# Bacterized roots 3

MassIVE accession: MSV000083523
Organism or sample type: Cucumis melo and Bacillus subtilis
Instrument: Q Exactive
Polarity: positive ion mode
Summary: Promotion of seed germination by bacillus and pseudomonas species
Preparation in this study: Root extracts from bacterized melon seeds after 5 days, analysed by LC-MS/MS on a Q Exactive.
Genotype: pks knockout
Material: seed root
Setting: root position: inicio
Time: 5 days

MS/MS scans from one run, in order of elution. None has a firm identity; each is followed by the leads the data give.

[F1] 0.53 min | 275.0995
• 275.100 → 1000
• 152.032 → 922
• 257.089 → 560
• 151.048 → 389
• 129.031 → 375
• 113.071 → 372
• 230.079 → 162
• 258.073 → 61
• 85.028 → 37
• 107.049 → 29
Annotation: Best ion formula, uncertain: C12H16N2NaO4+.
Peaks:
  85.028: C4H5O2+ (loss of C8H11N2NaO2)
  113.071: C5H9N2O+ (loss of C7H7NaO3)
  129.031: C7H6NaO+ (loss of C5H10N2O3)
  151.048: C5H8N2NaO2+ (loss of C7H8O2)
  152.032: C5H7NNaO3+ (loss of C7H9NO)
  230.079: C11H13NNaO3+ (loss of CH3NO)
  257.089: C12H14N2NaO3+ (loss of H2O)
  258.073: C12H13NNaO4+ (loss of NH3)
  275.100: C12H16N2NaO4+ precursor
Chance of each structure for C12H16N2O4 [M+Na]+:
  NC(CCC(=O)NCc1ccccc1O)C(=O)O (0.21)
  NC(CCC(=O)NCc1ccc(O)cc1)C(=O)O (0.10)
  other (0.69)

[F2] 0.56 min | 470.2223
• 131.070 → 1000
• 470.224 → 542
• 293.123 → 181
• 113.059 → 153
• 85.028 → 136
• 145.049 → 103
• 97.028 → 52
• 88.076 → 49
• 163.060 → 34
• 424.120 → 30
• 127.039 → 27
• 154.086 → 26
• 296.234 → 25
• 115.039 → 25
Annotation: Ion C19H36NO12+, likely [M+NH4]+ of C19H32O12; structure open.
Peaks:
  85.028: C4H5O2+
  97.028: C5H5O2+
  113.059: C6H9O2+
  131.070: C6H11O3+
  145.049: C6H9O4+
  293.123: C12H21O8+ (loss of C7H15NO4)
  470.224: C19H36NO12+ precursor

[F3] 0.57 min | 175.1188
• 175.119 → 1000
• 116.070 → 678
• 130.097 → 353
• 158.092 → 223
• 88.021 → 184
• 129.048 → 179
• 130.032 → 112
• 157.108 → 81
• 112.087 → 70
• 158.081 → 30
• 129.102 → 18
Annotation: Likely Arginine, NC(N)=NCCCC(N)C(=O)O (C6H14N4O2, [M+H]+). Class: Carboxylic acids and derivatives.
Peaks:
  112.087: C5H10N3+ (loss of CH5NO2)
  116.070: C5H10NO2+ from *CCCC(N)C(=O)O
  130.097: C5H12N3O+ (loss of CH3NO)
  157.108: C6H13N4O+ (loss of H2O)
  158.092: C6H12N3O2+ (loss of NH3)
  175.119: C6H15N4O2+ precursor
Chance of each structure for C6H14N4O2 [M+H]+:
  Arginine, NC(N)=NCCCC(N)C(=O)O (0.72)
  other (0.28)

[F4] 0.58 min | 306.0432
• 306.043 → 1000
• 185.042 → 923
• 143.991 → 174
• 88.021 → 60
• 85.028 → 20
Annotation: Likely CN(C)C(=S)SC1OC(CO)C(O)C(O)C1O (C9H17NO5S2, [M+Na]+).
Peaks:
  88.021: C3H6NS+
  143.991: C3H7NNaS2+ (loss of C6H10O5)
  306.043: C9H17NNaO5S2+ precursor
Chance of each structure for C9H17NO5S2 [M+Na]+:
  CN(C)C(=S)SC1OC(CO)C(O)C(O)C1O (0.75)
  other (0.25)

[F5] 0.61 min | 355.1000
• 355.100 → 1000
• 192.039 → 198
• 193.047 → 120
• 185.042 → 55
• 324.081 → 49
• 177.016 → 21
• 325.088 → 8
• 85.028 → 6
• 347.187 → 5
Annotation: Tentatively Leonuriside A, COc1cc(O)cc(OC)c1OC1OC(CO)C(O)C(O)C1O or a related isomer (C14H20O9, [M+Na]+). Class: Organooxygen compounds.
Peaks:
  177.016: C7H6NaO4+ (loss of C7H14O5)
  185.042: C6H10NaO5+ (loss of C8H10O4)
  192.039: C8H9NaO4+•
  193.047: C8H10NaO4+ (loss of C6H10O5)
  324.081: C13H17NaO8+•
  325.088: C13H18NaO8+ (loss of CH2O)
  355.100: C14H20NaO9+ precursor
Chance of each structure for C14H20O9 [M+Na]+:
  Leonuriside A, COc1cc(O)cc(OC)c1OC1OC(CO)C(O)C(O)C1O (0.32)
  Koaburaside, COc1cc(OC2OC(CO)C(O)C(O)C2O)cc(OC)c1O (0.16)
  other (0.52)

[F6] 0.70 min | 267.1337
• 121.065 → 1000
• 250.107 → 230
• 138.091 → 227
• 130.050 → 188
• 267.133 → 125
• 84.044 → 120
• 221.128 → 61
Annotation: Likely gamma-glutamyltyramine, NC(CCC(=O)NCCc1ccc(O)cc1)C(=O)O (C13H18N2O4, [M+H]+). Class: Carboxylic acids and derivatives.
Peaks:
  84.044: C4H6NO+ (loss of C9H13NO3)
  121.065: C8H9O+ from *CCc1ccc(O)cc1
  130.050: C5H8NO3+ from *C(=O)CCC(N)C(=O)O
  138.091: C8H12NO+ from *NCCc1ccc(O)cc1
  221.128: C12H17N2O2+ (loss of CH2O2)
  250.107: C13H16NO4+ (loss of NH3)
  267.133: C13H19N2O4+ precursor
Chance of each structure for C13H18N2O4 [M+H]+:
  gamma-glutamyltyramine, NC(CCC(=O)NCCc1ccc(O)cc1)C(=O)O (0.72)
  NC(=O)CCC(NCCc1ccc(O)cc1)C(=O)O (0.03)
  other (0.25)

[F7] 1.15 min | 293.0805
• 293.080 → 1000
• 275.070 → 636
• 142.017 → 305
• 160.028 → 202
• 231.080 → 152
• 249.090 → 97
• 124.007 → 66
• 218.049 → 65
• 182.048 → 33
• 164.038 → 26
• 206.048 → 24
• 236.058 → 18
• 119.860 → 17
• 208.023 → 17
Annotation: Probably not a sample metabolite as such: calcium adduct ion, CaC12H17N2O4+.

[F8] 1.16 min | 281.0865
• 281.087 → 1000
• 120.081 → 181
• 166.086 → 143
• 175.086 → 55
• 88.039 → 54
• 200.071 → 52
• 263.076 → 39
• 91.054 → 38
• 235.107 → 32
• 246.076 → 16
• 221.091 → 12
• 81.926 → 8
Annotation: Candidate ion formulas, none certain: C11H13N4O5+ (score 0.55, explains 79%). The first would be C11H12N4O5 as [M+H]+. If C11H13N4O5+: fragments: 263.076 C11H11N4O4+, 175.086 C10H11N2O+, 166.086 C9H12NO2+, 120.081 C8H10N+, 91.054 C7H7+, 88.039 C3H6NO2+. Neutral losses: H2O to 263.076.

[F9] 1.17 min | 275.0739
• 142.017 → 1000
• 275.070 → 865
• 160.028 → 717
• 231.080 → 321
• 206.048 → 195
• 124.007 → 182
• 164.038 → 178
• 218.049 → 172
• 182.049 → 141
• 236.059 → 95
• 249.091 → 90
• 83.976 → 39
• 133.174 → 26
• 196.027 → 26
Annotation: Probably not a sample metabolite as such: calcium adduct ion, CaC15H13N3+.

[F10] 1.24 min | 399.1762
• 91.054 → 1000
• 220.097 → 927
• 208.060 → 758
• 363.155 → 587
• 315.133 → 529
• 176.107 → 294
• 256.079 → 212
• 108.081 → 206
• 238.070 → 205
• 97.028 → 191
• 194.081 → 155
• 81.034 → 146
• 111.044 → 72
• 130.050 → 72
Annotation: Reads as metal adduct ion.

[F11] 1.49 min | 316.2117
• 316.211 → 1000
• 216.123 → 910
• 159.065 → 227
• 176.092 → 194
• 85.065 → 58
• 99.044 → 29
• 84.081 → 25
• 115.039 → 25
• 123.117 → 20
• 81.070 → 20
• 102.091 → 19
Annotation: Tentatively COC(=O)CCC(=O)OCCN1C(C)(C)CC(O)CC1(C)C (C16H29NO5, [M+H]+).
Peaks:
  85.065: C5H9O+
  159.065: C7H11O4+ (loss of C9H19NO)
  176.092: C7H14NO4+ (loss of C9H16O)
  216.123: C10H18NO4+ (loss of C6H12O)
  316.211: C16H30NO5+ precursor
Chance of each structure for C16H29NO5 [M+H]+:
  COC(=O)CCC(=O)OCCN1C(C)(C)CC(O)CC1(C)C (0.66)
  C=C(CC(=O)OC)OOCCN1C(C)(C)CC(O)CC1(C)C (0.06)
  COC(=O)CCC(=O)OCCN1C(C)(C)CCC(O)C1(C)C (0.03)
  other (0.25)

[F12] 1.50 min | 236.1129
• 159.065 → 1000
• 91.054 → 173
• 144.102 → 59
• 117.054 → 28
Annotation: Likely triacetin, CC(=O)OCC(COC(C)=O)OC(C)=O (C9H14O6, [M+NH4]+).
Peaks:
  91.054: C7H7+ (loss of C2H11NO6)
  159.065: C7H11O4+ (loss of C2H7NO2)
Chance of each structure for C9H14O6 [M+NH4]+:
  triacetin, CC(=O)OCC(COC(C)=O)OC(C)=O (0.88)
  1,1-diacetyloxypropan-2-yl acetate, CC(=O)OC(C)C(OC(C)=O)OC(C)=O (0.04)
  other (0.08)

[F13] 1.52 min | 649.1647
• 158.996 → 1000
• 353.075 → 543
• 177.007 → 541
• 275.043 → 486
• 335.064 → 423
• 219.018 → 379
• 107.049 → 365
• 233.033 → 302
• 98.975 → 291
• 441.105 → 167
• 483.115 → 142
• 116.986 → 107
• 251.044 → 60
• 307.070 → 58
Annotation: Candidate ion formulas, none certain: C23H39O17P2+ (score 0.39, explains 98%). Low-mass fragments fit 107.049 C7H7O+.

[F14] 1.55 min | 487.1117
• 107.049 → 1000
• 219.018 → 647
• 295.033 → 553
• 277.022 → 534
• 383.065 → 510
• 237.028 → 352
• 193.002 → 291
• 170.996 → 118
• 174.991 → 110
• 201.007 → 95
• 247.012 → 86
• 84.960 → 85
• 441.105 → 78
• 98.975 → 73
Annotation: Candidate ion formulas, none certain: C18H23N4O10S+ (score 0.21, explains 94%). Low-mass fragments fit 107.049 C7H7O+.

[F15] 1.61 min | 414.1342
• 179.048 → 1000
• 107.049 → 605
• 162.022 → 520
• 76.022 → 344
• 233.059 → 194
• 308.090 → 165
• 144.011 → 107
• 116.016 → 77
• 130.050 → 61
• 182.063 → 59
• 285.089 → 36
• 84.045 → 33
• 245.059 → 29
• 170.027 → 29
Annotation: Tentatively S-(4-Hydroxybenzyl)glutathione, NC(CCC(=O)NC(CSCc1ccc(O)cc1)C(=O)NCC(=O)O)C(=O)O or a related isomer (C17H23N3O7S, [M+H]+). Class: Carboxylic acids and derivatives.
Peaks:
  76.022: C2H6NS+
  107.049: C7H7O+
  116.016: C4H6NOS+
  130.050: C5H8NO3+
  144.011: C5H6NO2S+
  162.022: C5H8NO3S+
  182.063: C9H12NOS+
  308.090: C10H18N3O6S+ (loss of C7H6O)
Chance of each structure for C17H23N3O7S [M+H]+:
  S-(4-Hydroxybenzyl)glutathione, NC(CCC(=O)NC(CSCc1ccc(O)cc1)C(=O)NCC(=O)O)C(=O)O (0.17)
  NC(CCC(=O)NC(CSCc1ccccc1O)C(=O)NCC(=O)O)C(=O)O (0.03)
  other (0.80)

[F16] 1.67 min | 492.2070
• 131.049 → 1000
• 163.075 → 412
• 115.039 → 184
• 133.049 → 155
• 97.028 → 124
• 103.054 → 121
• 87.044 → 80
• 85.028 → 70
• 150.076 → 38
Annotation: Tentatively COc1cc(C=CCO)ccc1OC1OC(COC2OCC(O)(CO)C2O)C(O)C(O)C1O or a related isomer (C21H30O12, [M+NH4]+).
Peaks:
  85.028: C4H5O2+
  87.044: C4H7O2+
  97.028: C5H5O2+
  103.054: C8H7+
  115.039: C5H7O3+
  131.049: C9H7O+
  133.049: C5H9O4+
  163.075: C10H11O2+
Chance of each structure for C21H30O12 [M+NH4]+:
  COc1cc(C=CCO)ccc1OC1OC(CO)C(O)C(OC2OCC(O)(CO)C2O)C1O (0.06)
  COc1cc(C=CCOC2OC(COC3OCC(O)(CO)C3O)C(O)C(O)C2O)ccc1O (0.04)
  COc1cc(C=CCO)ccc1OC1OC(COC2OCC(O)(CO)C2O)C(O)C(O)C1O (0.04)
  other (0.86)

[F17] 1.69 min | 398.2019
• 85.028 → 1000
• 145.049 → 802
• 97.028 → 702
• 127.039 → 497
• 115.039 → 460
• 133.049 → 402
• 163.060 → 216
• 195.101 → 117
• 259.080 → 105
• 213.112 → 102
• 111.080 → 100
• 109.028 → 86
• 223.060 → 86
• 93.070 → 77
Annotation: Tentatively C=C(C)CCOC1OC(COC2OCC(O)C(O)C2O)C(O)C(O)C1O or a related isomer (C16H28O10, [M+NH4]+).
Peaks:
  85.028: C4H5O2+
  93.070: C7H9+
  97.028: C5H5O2+
  109.028: C6H5O2+
  111.080: C7H11O+
  115.039: C5H7O3+
  127.039: C6H7O3+
  133.049: C5H9O4+
  145.049: C6H9O4+
  163.060: C6H11O5+
  195.101: C11H15O3+
  213.112: C11H17O4+ (loss of C5H15NO6)
Chance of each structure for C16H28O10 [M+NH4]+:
  C=C(C)CCOC1OC(COC2OCC(O)C(O)C2O)C(O)C(O)C1O (0.08)
  C=C(C)CCOC1OC(COC2OC(CO)C(O)C2O)C(O)C(O)C1O (0.05)
  CCC=CCOC1OC(COC2OCC(O)C(O)C2O)C(O)C(O)C1O (0.05)
  other (0.82)

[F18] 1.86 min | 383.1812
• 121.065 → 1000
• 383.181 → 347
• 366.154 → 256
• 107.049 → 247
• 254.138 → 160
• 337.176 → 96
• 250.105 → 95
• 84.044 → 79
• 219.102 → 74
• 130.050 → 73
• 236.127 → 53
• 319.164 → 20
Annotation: Ion C18H27N2O7+, likely [M+H]+ of C18H26N2O7; structure open.
Peaks:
  84.044: C4H6NO+
  107.049: C7H7O+
  121.065: C8H9O+
  130.050: C5H8NO3+
  219.102: C13H15O3+ (loss of C5H12N2O4)
  236.127: C13H18NO3+ (loss of C5H9NO4)
  254.138: C13H20NO4+ (loss of C5H7NO3)
  337.176: C17H25N2O5+ (loss of CH2O2)
  366.154: C18H24NO7+ (loss of NH3)
  383.181: C18H27N2O7+ precursor

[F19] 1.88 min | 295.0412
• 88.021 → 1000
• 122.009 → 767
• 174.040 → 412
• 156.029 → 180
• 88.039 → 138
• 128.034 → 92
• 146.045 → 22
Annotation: Best ion formula, uncertain: C9H15N2O5S2+. Another ion of the same compound would help confirm this.
Peaks:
  88.021: C3H6NS+
  88.039: C3H6NO2+
  128.034: C5H6NO3+ (loss of C4H9NO2S2)
  156.029: C6H6NO4+ (loss of C3H9NOS2)

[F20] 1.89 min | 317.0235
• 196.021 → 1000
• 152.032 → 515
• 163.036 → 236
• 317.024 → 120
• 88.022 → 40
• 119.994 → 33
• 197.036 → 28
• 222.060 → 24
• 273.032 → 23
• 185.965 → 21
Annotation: Best ion formula, uncertain: C9H14N2NaO5S2+. Class: Carboxylic acids and derivatives.
Peaks:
  88.022: C3H6NS+
  152.032: C5H7NNaO3+ (loss of C4H7NO2S2)
  317.024: C9H14N2NaO5S2+ precursor

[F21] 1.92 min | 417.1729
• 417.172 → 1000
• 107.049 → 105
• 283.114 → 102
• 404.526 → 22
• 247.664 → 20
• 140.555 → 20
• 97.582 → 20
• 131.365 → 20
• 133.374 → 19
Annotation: Best ion formula, uncertain: C19H29O10+. Another ion of the same compound would help confirm this.

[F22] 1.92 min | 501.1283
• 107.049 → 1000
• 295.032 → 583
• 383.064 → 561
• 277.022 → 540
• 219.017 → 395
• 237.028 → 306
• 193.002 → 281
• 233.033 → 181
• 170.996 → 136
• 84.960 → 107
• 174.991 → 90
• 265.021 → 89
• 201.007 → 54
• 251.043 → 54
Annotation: Reads as metal adduct ion.

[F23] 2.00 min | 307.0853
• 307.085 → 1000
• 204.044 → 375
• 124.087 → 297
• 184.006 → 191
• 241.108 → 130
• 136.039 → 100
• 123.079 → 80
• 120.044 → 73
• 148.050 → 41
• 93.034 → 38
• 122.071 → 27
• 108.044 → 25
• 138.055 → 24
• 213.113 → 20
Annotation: Likely Cc1cc(C)nc(NS(=O)(=O)c2ccc(NC=O)cc2)n1 (C13H14N4O3S, [M+H]+). Class: Benzene and substituted derivatives.
Peaks:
  93.034: C6H5O+
  108.044: C6H6NO+ (loss of C7H9N3O2S)
  120.044: C7H6NO+ from *c1ccc(NC=O)cc1
  122.071: C6H8N3+ from *Nc1nc(C)cc(C)n1
  123.079: C6H9N3+•
  124.087: C6H10N3+ from *Nc1nc(C)cc(C)n1
  136.039: C7H6NO2+ (loss of C6H9N3OS)
  138.055: C7H8NO2+ (loss of C6H7N3OS)
  148.050: C7H6N3O+ (loss of C6H9NO2S)
  184.006: C7H6NO3S+ from *S(=O)(=O)c1ccc(NC=O)cc1
  204.044: C6H10N3O3S+ (loss of C7H5N)
  213.113: C12H13N4+ (loss of CH2O3S)
  241.108: C13H13N4O+ (loss of H2O2S)
  307.085: C13H15N4O3S+ precursor
Chance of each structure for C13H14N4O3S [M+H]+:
  Cc1cc(C)nc(NS(=O)(=O)c2ccc(NC=O)cc2)n1 (0.73)
  other (0.27)

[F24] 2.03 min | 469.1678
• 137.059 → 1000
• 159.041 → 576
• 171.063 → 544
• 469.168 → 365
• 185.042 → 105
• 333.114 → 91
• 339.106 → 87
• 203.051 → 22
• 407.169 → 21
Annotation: Likely CCC(C)(O)C(O)C(=O)OCc1ccc(OC2OC(CO)C(O)C(O)C2O)c(OC)c1 or a close isomer (C20H30O11, [M+Na]+). Class: Organooxygen compounds.
Peaks:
  137.059: C8H9O2+
  159.041: C8H8NaO2+
  171.063: C6H12NaO4+
  185.042: C6H10NaO5+
  333.114: C12H22NaO9+ (loss of C8H8O2)
  469.168: C20H30NaO11+ precursor
Chance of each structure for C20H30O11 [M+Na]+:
  CCC(C)(O)C(O)C(=O)OCc1ccc(OC2OC(CO)C(O)C(O)C2O)c(OC)c1 (0.23)
  other (0.77)

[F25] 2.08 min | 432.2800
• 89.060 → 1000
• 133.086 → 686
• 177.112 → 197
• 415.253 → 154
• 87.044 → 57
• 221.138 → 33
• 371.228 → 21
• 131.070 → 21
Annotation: Likely Nonaethylene glycol, OCCOCCOCCOCCOCCOCCOCCOCCOCCO (C18H38O10, [M+NH4]+). Class: Organooxygen compounds.
Peaks:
  87.044: C4H7O2+
  89.060: C4H9O2+ from *CCOCCO
  133.086: C6H13O3+ from *CCOCCOCCO
  177.112: C8H17O4+ from *CCOCCOCCOCCO
  415.253: C18H39O10+ (loss of NH3)
Chance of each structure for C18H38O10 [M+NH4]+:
  Nonaethylene glycol, OCCOCCOCCOCCOCCOCCOCCOCCOCCO (0.88)
  other (0.12)

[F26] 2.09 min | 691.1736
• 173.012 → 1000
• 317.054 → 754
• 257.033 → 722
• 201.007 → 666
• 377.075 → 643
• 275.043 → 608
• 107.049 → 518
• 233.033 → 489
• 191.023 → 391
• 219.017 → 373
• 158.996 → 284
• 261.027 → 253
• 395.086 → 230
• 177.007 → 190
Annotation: Candidate ion formulas, none certain: C25H41O18P2+ (score 0.11, explains 100%). Low-mass fragments fit 107.049 C7H7O+.

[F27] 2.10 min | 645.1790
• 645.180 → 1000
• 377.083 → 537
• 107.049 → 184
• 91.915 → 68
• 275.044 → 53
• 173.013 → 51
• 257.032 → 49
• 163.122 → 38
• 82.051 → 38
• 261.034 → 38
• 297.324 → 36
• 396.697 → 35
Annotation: Best ion formula, uncertain: C29H34NaO15+.
Peaks:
  107.049: C7H7O+
  377.083: C16H18NaO9+
  645.180: C29H34NaO15+ precursor

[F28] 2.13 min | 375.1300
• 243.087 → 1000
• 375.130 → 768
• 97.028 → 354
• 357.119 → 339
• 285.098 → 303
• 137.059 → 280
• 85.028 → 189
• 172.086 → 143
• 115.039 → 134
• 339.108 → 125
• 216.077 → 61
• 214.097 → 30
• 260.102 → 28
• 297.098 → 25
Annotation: Ion C17H19N4O6+, likely [M+H]+ of C17H18N4O6; structure open. Class: Pteridines and derivatives.
Peaks:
  85.028: C4H5O2+
  97.028: C5H5O2+
  115.039: C5H7O3+
  137.059: C8H9O2+
  172.086: C10H10N3+
  216.077: C11H10N3O2+ (loss of C6H9NO4)
  243.087: C12H11N4O2+ (loss of C5H8O4)
  285.098: C14H13N4O3+ (loss of C3H6O3)
  339.108: C17H15N4O4+ (loss of 2 H2O)
  357.119: C17H17N4O5+ (loss of H2O)
  375.130: C17H19N4O6+ precursor
Chance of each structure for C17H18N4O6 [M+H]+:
  Vitamin B2 aldehyde, Cc1cc2nc3c(=O)[nH]c(=O)nc-3n(CC(O)C(O)C(O)C=O)c2cc1C (0.30)
  Cc1cc2nc3c(=O)[nH]c(=O)nc-3n(CC3OC(O)C(O)C3O)c2cc1C (0.14)
  other (0.56)

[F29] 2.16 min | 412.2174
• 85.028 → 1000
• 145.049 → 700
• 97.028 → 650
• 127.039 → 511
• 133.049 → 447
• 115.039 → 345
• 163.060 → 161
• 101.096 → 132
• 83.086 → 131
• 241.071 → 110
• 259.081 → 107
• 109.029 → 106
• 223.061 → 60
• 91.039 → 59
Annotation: Likely 3-Hexenylvicianoside, CCC=CCCOC1OC(COC2OCC(O)C(O)C2O)C(O)C(O)C1O or a close isomer (C17H30O10, [M+NH4]+). Class: Fatty Acyls.
Peaks:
  83.086: C6H11+
  85.028: C4H5O2+
  91.039: C3H7O3+
  97.028: C5H5O2+
  101.096: C6H13O+
  109.029: C6H5O2+
  115.039: C5H7O3+
  127.039: C6H7O3+
  133.049: C5H9O4+
  145.049: C6H9O4+
  163.060: C6H11O5+
  223.061: C11H11O5+ (loss of C6H23NO5)
Chance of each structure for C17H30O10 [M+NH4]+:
  3-Hexenylvicianoside, CCC=CCCOC1OC(COC2OCC(O)C(O)C2O)C(O)C(O)C1O (0.40)
  CCC=CCCOC1OC(COC2OC(CO)C(O)C2O)C(O)C(O)C1O (0.09)
  CCC=CCCOC1OC(COC2OCC(O)(CO)C2O)C(O)C(O)C1O (0.04)
  other (0.47)
